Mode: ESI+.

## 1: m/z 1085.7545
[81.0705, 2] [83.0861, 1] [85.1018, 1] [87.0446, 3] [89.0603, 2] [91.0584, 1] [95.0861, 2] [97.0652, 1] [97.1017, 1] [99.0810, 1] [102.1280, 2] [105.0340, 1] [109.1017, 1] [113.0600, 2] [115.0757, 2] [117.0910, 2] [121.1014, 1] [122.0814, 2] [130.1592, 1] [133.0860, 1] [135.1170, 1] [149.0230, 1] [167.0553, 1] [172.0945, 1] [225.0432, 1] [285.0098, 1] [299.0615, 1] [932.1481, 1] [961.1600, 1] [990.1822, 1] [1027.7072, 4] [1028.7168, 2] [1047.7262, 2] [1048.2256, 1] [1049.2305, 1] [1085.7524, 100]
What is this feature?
Fragments with one fitting formula: 135.1170 C10H15+, 130.1592 C8H20N+, 122.0814 C4H12NO3+, 121.1014 C9H13+, 115.0757 C6H11O2+, 113.0600 C6H9O2+, 109.1017 C8H13+, 102.1280 C6H16N+, 99.0810 C6H11O+, 97.1017 C7H13+, 97.0652 C6H9O+, 95.0861 C7H11+, 89.0603 C4H9O2+, 87.0446 C4H7O2+, 85.1018 C6H13+, 83.0861 C6H11+, 81.0705 C6H9+. Often a marker: 89.0603 (polyethylene glycol unit); isomers are possible. tR 4380 s.

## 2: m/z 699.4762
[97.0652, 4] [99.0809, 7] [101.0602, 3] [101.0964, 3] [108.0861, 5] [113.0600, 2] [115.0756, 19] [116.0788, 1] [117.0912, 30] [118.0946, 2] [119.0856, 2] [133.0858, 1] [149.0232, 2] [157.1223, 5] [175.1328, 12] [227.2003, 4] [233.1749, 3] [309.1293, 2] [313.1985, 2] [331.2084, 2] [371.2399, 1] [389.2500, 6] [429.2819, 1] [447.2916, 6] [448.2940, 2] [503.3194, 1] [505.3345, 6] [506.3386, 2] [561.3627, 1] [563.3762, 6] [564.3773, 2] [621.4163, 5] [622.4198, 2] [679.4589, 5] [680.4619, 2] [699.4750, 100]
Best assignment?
Fragments with one fitting formula: 119.0856 C9H11+, 115.0756 C6H11O2+, 113.0600 C6H9O2+, 101.0964 C6H13O+, 101.0602 C5H9O2+, 99.0809 C6H11O+, 97.0652 C6H9O+. tR 4380 s.

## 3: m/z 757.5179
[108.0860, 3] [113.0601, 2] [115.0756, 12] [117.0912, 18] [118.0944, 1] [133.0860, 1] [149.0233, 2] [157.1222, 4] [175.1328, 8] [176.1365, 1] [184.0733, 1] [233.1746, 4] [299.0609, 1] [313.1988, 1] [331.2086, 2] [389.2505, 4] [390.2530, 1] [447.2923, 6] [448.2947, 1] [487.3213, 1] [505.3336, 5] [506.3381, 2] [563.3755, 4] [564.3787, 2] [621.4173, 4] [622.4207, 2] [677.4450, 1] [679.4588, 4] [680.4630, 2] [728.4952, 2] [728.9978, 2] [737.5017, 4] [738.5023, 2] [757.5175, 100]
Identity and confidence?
Fragments with one fitting formula: 115.0756 C6H11O2+, 113.0601 C6H9O2+. tR 4383 s.

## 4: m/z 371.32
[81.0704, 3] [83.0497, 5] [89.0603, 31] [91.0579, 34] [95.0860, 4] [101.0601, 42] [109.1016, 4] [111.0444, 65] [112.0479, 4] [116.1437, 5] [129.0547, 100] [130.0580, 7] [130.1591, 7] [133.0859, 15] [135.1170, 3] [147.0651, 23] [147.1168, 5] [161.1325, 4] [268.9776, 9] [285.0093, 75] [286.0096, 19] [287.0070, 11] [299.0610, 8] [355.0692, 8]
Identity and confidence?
Reads as siloxane background ion. A better scan would help confirm this. Confidence 0.93. tR 4384 s.

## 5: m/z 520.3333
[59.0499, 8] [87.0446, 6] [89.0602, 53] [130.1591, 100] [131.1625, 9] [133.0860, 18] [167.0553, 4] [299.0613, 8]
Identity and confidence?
Fragments with one fitting formula: 130.1591 C8H20N+, 89.0602 C4H9O2+, 87.0446 C4H7O2+, 59.0499 C3H7O+. Often a marker: 89.0602 (polyethylene glycol unit); isomers are possible. tR 4384 s.

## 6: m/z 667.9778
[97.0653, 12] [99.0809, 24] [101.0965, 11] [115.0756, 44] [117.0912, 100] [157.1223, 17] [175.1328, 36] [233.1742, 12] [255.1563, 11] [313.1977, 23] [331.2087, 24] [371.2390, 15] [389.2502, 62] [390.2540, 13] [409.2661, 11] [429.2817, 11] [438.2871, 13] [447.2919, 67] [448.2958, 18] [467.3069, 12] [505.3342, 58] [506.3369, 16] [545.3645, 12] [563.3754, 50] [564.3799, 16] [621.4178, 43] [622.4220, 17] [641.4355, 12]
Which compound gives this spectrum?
Fragments with one fitting formula: 115.0756 C6H11O2+, 101.0965 C6H13O+, 99.0809 C6H11O+, 97.0653 C6H9O+. tR 4387 s.

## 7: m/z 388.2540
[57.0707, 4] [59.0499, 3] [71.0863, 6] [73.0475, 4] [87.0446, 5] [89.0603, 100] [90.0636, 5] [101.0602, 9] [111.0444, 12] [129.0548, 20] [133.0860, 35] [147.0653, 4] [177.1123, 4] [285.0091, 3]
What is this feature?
Fragments with one fitting formula: 111.0444 C6H7O2+, 101.0602 C5H9O2+, 89.0603 C4H9O2+, 71.0863 C5H11+. Often a marker: 89.0603 (polyethylene glycol unit); isomers are possible. tR 4388 s.

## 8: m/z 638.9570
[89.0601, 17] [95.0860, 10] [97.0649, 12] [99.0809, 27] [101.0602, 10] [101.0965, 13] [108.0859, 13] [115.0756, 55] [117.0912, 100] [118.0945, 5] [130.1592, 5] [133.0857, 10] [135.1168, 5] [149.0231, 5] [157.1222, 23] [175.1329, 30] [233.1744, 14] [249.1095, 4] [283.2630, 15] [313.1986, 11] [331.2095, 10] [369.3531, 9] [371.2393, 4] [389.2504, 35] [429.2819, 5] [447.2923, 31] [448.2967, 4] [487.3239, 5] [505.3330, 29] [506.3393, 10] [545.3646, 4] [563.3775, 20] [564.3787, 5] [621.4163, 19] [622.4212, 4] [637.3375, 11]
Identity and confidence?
Fragments with one fitting formula: 130.1592 C8H20N+, 115.0756 C6H11O2+, 101.0965 C6H13O+, 101.0602 C5H9O2+, 99.0809 C6H11O+, 97.0649 C6H9O+, 95.0860 C7H11+, 89.0601 C4H9O2+. Often a marker: 89.0601 (polyethylene glycol unit); isomers are possible. tR 4388 s.

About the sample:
Organism or sample type: Theonella swinhoei
Acquired on: Q Exactive
Preparation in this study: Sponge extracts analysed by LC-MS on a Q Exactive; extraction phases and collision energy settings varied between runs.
Dataset: Theonella swinhoei (white chemotype)
MassIVE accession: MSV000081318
